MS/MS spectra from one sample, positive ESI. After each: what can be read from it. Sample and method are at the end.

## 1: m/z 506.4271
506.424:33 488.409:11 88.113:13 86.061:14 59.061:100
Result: By mass alone: 88.113 C5H14N+, 86.061 C4H8NO+, 59.061 C2H7N2+. Eluted at 454 s.

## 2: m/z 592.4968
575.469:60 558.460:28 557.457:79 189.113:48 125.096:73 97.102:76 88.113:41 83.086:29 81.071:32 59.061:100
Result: Main product ions: 575.469 C36H63O5+, 557.457 C36H61O4+, 125.096 C8H13O+, 97.102 C7H13+. Ion formula probably C36H66NO5+. (p = 0.77). Eluted at 505 s.

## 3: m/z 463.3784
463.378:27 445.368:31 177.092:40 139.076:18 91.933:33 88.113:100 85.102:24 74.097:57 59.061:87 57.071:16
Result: Ion formula probably C27H52NaO4+. Another ion of the same compound would help confirm this. Some main peaks are unassigned, so the spectrum may be mixed. Eluted at 581 s.

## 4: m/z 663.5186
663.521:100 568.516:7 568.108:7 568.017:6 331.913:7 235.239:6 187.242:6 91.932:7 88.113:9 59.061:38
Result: By mass alone: 88.113 C5H14N+, 59.061 C2H7N2+. Eluted at 582 s.

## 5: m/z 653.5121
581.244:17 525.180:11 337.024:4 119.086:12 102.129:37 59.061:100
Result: By mass alone: 119.086 C9H11+, 102.129 C6H16N+, 59.061 C2H7N2+. Eluted at 585 s.

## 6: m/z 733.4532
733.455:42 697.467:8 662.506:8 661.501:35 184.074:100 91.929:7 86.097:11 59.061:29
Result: By mass alone: 86.097 C5H12N+, 59.061 C2H7N2+. Eluted at 632 s.

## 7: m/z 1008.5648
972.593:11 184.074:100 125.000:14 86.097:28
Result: Precursor loses HCl to 972.593. By mass alone: 86.097 C5H12N+. Eluted at 677 s.

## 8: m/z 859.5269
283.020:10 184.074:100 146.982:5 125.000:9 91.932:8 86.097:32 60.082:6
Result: By mass alone: 86.097 C5H12N+, 60.082 C3H10N+. Eluted at 724 s.

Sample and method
Source: Homo sapiens
Instrument: Q-Exactive
Preparation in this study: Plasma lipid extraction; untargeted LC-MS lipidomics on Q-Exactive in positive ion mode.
Method: positive mode LC-MS, Q-Exactive
Material: plasma
Clinical group: normal control
Data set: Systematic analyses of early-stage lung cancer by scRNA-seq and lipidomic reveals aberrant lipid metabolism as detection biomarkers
